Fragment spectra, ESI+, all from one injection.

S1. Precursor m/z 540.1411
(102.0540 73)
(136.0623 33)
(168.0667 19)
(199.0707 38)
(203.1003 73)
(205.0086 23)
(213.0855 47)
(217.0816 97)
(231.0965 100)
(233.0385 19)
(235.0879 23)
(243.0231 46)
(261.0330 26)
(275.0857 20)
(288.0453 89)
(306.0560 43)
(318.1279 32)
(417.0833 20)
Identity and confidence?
Fragments with one fitting formula: 102.0540 C4H8NO2+. RT 0.5 min.

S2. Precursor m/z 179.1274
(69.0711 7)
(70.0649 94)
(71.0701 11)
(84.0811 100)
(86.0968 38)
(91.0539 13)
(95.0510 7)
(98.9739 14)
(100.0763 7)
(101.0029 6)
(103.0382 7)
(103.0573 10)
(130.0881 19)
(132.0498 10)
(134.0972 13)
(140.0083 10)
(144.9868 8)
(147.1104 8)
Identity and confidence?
Fragments with one fitting formula: 100.0763 C5H10NO+, 86.0968 C5H12N+, 84.0811 C5H10N+, 70.0649 C4H8N+. Often a marker: 86.0968 (leucine or isoleucine immonium), 84.0811 (lysine or pipecolate immonium), 70.0649 (proline immonium); isomers are possible. RT 0.6 min.

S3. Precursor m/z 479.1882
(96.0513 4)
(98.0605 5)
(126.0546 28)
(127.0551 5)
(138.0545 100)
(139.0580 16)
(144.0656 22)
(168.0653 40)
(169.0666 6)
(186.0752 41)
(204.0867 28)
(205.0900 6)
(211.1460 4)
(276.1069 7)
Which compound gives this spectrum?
Likely (NAG)(NAM)-None, CC(=O)NC1C(OC2C(CO)OC(O)C(NC(C)=O)C2OC(C)C(=O)O)OC(CO)C(O)C1O or a close isomer (C19H32N2O13, [M+H-H2O]+). Likely class: Organooxygen compounds. RT 0.6 min.
Chance of each structure: (NAG)(NAM)-None, CC(=O)NC1C(OC2C(CO)OC(O)C(NC(C)=O)C2OC(C)C(=O)O)OC(CO)C(O)C1O as [M+H-H2O]+ 0.46; (NAG)(anNAM)-None, CC(=O)NC1C(OC2C3COC(O3)C(NC(C)=O)C2OC(C)C(=O)O)OC(CO)C(O)C1O as [M+H]+ 0.07; beta-MurNAc-(1->4)-GlcpNAc, CC(=O)NC1C(O)OC(CO)C(OC2OC(CO)C(O)C(OC(C)C(=O)O)C2NC(C)=O)C1O as [M+H-H2O]+ 0.07; CC(=O)NC1C(OC(=O)C(C)OC2C(O)C(CO)OC(O)C2NC(C)=O)OC(CO)C(O)C1O as [M+H-H2O]+ 0.03; none of these 0.37
Peaks: 276.1069 C11H18NO7+; 204.0867 C8H14NO5+; 186.0752 C8H12NO4+; 168.0653 C8H10NO3+; 144.0656 C6H10NO3+; 138.0545 C7H8NO2+; 126.0546 C6H8NO2+; 98.0605 C5H8NO+

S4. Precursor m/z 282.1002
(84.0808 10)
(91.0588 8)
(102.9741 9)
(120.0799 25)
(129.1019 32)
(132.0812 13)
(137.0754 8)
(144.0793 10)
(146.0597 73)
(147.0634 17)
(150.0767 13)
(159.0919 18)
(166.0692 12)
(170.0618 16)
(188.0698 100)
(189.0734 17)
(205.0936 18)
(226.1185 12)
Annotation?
Fragments with one fitting formula: 132.0812 C9H10N+, 120.0799 C8H10N+, 84.0808 C5H10N+. Often a marker: 120.0799 (phenylalanine immonium); isomers are possible. RT 1.2 min.

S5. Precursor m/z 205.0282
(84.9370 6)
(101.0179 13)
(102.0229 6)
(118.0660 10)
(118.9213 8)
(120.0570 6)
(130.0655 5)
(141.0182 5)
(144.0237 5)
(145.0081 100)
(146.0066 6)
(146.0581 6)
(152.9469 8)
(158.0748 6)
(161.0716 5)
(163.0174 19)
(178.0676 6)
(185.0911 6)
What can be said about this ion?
Ion formula probably C14H5O2+. Possibly formed in the source. RT 1.7 min.

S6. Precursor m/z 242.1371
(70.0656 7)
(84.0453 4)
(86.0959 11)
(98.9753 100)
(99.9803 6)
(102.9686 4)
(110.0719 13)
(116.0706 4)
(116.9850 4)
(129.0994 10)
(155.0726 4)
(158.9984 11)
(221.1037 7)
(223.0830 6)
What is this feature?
Fragments with one fitting formula: 86.0959 C5H12N+, 70.0656 C4H8N+. RT 1.9 min.

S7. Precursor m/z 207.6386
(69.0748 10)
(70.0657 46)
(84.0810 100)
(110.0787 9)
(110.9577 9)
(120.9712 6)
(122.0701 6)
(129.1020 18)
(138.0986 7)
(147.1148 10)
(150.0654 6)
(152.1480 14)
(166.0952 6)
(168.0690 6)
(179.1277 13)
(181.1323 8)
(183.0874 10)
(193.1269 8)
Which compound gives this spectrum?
No confident match or formula. RT 1.9 min.

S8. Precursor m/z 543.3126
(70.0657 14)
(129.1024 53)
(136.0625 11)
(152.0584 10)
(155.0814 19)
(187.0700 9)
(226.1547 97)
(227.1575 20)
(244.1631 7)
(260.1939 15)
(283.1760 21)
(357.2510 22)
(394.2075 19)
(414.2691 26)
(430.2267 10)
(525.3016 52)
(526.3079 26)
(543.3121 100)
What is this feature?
Tentative formulas, best first: C24H43N6O8+, score 0.09. Losses from the precursor: H2O to 525.3016, C5H7NO3 to 414.2691. Fragments with one fitting formula: 129.1024 C6H13N2O+, 70.0657 C4H8N+. RT 2.0 min.

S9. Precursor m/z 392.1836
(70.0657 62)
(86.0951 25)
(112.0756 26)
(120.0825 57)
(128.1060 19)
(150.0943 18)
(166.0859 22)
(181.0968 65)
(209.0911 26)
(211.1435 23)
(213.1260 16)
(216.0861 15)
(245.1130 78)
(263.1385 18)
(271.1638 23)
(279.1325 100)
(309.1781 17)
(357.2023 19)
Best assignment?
Tentative formulas, best first: C16H30N3O6S+, score 0.15. Fragments with one fitting formula: 112.0756 C6H10NO+, 70.0657 C4H8N+. Often a marker: 70.0657 (proline immonium); isomers are possible. RT 2.4 min.

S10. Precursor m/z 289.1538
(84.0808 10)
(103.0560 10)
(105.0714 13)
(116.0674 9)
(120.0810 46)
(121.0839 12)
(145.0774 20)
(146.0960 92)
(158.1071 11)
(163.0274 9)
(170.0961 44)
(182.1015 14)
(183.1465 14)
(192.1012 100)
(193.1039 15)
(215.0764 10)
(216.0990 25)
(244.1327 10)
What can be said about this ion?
Likely formula C16H20N2O3 ([M+H]+, ion C16H21N2O3+). RT 2.4 min.
Peaks: 244.1327 C15H18NO2+ (loss of CH3NO); 192.1012 C11H14NO2+ (loss of C5H7NO); 170.0961 C12H12N+ (loss of C4H9NO3); 146.0960 C10H12N+ (loss of C6H9NO3); 120.0810 C8H10N+ (loss of C8H11NO3); 84.0808 C5H10N+

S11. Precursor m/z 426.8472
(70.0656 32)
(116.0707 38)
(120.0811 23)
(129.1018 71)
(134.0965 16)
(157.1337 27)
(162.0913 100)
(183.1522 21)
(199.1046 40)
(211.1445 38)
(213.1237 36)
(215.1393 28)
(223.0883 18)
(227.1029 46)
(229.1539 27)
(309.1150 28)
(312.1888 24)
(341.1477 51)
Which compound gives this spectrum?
Fragments with one fitting formula: 157.1337 C8H17N2O+, 134.0965 C9H12N+, 120.0811 C8H10N+, 116.0707 C5H10NO2+, 70.0656 C4H8N+. Often a marker: 120.0811 (phenylalanine immonium), 70.0656 (proline immonium); isomers are possible. RT 2.5 min.

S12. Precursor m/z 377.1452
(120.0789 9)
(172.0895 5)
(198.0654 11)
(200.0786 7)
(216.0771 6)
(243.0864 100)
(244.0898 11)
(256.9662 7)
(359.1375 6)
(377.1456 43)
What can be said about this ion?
Tentatively Riboflavin, Cc1cc2nc3c(=O)[nH]c(=O)nc-3n(CC(O)C(O)C(O)CO)c2cc1C (C17H20N4O6, [M+H]+). Likely class: Pteridines and derivatives. RT 2.6 min.
Chance of each structure for C17H20N4O6 [M+H]+: Riboflavin, Cc1cc2nc3c(=O)[nH]c(=O)nc-3n(CC(O)C(O)C(O)CO)c2cc1C 0.56; Cc1ccc2c(nc3c(=O)[nH]c(=O)nc-3n2CC(O)C(O)C(O)CO)c1C 0.06; none of these 0.38
Peaks: 377.1456 C17H21N4O6+ (precursor); 216.0771 C11H10N3O2+ (loss of C6H11NO4); 198.0654 C11H8N3O+ (loss of C6H13NO5)

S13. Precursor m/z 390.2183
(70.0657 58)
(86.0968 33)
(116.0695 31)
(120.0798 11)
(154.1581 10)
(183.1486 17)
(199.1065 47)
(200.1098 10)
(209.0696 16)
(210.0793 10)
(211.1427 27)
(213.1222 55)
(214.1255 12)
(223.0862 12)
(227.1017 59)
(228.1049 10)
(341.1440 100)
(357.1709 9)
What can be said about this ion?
Fragments with one fitting formula: 154.1581 C10H20N+, 120.0798 C8H10N+, 116.0695 C5H10NO2+, 86.0968 C5H12N+, 70.0657 C4H8N+. Often a marker: 86.0968 (leucine or isoleucine immonium), 70.0657 (proline immonium); isomers are possible. RT 3.0 min.

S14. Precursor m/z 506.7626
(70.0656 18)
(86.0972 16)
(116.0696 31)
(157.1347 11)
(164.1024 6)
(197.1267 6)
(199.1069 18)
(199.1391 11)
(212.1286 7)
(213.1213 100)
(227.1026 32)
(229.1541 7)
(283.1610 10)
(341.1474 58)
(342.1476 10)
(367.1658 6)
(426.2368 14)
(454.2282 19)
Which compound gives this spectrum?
Fragments with one fitting formula: 116.0696 C5H10NO2+, 70.0656 C4H8N+. Often a marker: 70.0656 (proline immonium); isomers are possible. RT 3.0 min.

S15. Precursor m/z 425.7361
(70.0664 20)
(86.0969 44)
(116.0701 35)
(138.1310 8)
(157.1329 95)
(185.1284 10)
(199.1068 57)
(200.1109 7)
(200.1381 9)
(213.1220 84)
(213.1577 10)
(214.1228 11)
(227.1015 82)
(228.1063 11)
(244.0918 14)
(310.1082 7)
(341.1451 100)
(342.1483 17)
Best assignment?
Fragments with one fitting formula: 116.0701 C5H10NO2+, 86.0969 C5H12N+. Often a marker: 86.0969 (leucine or isoleucine immonium); isomers are possible. RT 3.0 min.

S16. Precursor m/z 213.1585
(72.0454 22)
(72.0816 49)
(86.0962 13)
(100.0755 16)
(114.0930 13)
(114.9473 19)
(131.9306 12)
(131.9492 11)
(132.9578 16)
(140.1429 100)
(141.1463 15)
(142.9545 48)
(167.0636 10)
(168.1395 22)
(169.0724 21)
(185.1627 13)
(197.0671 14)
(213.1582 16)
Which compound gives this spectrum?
Ion formula C11H21N2O2+; adduct and structure open. RT 3.1 min.

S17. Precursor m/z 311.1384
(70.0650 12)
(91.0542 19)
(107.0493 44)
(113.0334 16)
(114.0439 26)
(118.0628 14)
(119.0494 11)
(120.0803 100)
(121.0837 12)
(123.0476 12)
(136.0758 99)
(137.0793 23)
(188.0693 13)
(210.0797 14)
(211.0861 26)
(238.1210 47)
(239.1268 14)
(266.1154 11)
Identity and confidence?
Ion formula probably C18H19N2O3+. RT 3.1 min.
Chance of each structure for C18H18N2O3 [M+H]+: cyclo(L-Tyr-Phe), O=C1NC(Cc2ccc(O)cc2)C(=O)NC1Cc1ccccc1 0.14; none of these 0.86
Peaks: 266.1154 C17H16NO2+ (loss of CH3NO); 238.1210 C16H16NO+ (loss of C2H3NO2); 211.0861 C13H11N2O+ (loss of C5H8O2); 188.0693 C11H10NO2+ (loss of C7H9NO); 136.0758 C8H10NO+ (loss of C10H9NO2); 120.0803 C8H10N+ (loss of C10H9NO3); 119.0494 C8H7O+ (loss of C10H12N2O2); 113.0334 C4H5N2O2+ (loss of C14H14O); 107.0493 C7H7O+; 91.0542 C7H7+; 70.0650 C4H8N+

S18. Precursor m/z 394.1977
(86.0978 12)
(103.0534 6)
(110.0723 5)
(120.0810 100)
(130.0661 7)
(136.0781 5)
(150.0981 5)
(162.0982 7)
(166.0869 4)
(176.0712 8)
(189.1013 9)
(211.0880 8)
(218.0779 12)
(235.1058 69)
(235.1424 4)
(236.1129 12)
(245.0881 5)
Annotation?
Likely formula C19H27N3O6 ([M+H]+, ion C19H28N3O6+). Likely class: Polypeptides. A better scan would help confirm this. RT 3.2 min.
Chance of each structure for C19H27N3O6 [M+H]+: Asp-Phe-Ile, CCC(C)C(NC(=O)C(Cc1ccccc1)NC(=O)C(N)CC(=O)O)C(=O)O 0.06; Asp-Phe-Leu, CC(C)CC(NC(=O)C(Cc1ccccc1)NC(=O)C(N)CC(=O)O)C(=O)O 0.04; none of these 0.90
Peaks: 236.1129 C9H18NO6+ (loss of C10H10N2); 235.1424 C13H19N2O2+ (loss of C6H9NO4); 235.1058 C12H15N2O3+ (loss of C7H13NO3); 189.1013 C11H13N2O+; 120.0810 C8H10N+; 103.0534 C8H7+

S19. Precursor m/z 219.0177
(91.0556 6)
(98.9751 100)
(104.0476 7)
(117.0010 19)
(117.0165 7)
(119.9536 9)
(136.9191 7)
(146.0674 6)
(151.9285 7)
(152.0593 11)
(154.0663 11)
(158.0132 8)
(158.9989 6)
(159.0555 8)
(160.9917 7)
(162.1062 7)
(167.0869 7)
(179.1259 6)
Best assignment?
Reads as inorganic or metal-containing ion. A better scan would help confirm this. RT 3.2 min.

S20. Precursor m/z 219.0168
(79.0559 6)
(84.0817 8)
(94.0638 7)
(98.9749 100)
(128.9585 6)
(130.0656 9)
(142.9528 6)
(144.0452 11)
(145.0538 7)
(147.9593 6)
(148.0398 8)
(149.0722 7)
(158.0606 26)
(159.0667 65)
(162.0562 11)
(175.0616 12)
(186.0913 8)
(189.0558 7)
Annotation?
Reads as inorganic or metal-containing ion. A better scan would help confirm this. RT 3.8 min.

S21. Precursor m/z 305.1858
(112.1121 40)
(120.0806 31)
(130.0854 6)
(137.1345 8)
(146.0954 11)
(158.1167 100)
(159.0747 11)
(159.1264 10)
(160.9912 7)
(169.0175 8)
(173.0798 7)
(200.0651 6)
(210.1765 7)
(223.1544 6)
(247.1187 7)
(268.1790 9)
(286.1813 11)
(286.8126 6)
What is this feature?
Likely formula C17H24N2O3 ([M+H]+, ion C17H25N2O3+). A better scan would help confirm this. RT 3.9 min.
Chance of each structure for C17H24N2O3 [M+H]+: Ethylaminobenzylmethylcarbonyl group, CCCCC(C(=O)O)N1CCNC(Cc2ccccc2)C1=O 0.23; none of these 0.77
Peaks: 158.1167 C8H16NO2+ (loss of C9H9NO); 146.0954 C10H12N+ (loss of C7H13NO3); 130.0854 C6H12NO2+ (loss of C11H13NO); 120.0806 C8H10N+ (loss of C9H15NO3); 112.1121 C7H14N+ (loss of C10H11NO3)

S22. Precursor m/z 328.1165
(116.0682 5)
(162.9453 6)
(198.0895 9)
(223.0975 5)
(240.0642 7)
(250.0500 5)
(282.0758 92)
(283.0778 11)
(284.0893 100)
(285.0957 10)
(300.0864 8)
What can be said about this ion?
Ion formula probably C18H18NO5+. RT 4.5 min.
Peaks: 300.0864 C16H14NO5+ (loss of C2H4); 284.0893 C16H14NO4+ (loss of C2H4O); 282.0758 C16H12NO4+ (loss of C2H6O); 250.0500 C15H8NO3+ (loss of C3H10O2); 240.0642 C14H10NO3+ (loss of C4H8O2); 198.0895 C13H12NO+ (loss of C5H6O4)

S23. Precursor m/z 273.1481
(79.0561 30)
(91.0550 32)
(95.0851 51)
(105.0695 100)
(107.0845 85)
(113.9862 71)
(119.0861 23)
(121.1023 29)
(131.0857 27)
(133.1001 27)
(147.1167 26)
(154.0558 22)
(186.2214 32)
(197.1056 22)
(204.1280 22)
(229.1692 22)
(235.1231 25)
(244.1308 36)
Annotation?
Ion formula probably C17H21O3+. RT 4.6 min.

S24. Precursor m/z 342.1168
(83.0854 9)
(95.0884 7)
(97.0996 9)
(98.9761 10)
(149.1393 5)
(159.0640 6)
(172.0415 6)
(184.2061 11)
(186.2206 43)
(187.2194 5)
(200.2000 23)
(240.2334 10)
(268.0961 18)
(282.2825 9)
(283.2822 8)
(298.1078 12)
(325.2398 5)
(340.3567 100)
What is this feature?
Fragments with one fitting formula: 149.1393 C5H17N4O+, 83.0854 C6H11+. RT 5.6 min.

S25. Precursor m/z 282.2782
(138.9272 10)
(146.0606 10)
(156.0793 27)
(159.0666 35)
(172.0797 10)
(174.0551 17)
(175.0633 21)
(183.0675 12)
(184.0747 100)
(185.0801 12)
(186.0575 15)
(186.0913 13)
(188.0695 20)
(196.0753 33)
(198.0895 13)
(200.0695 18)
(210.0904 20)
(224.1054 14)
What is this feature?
Not annotated. RT 6.0 min.

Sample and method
Source: Pseudomonas aeruginosa
MS platform: impact
Preparation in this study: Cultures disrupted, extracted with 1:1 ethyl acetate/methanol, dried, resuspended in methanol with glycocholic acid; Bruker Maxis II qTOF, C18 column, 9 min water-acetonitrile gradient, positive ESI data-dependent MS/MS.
Medium: Cordwell artificial sputum medium
Porcine gastric mucin % w/v: 1
Setting: static 24-well plate, 37 C
Strain: PAO1
Time: 72 h
Data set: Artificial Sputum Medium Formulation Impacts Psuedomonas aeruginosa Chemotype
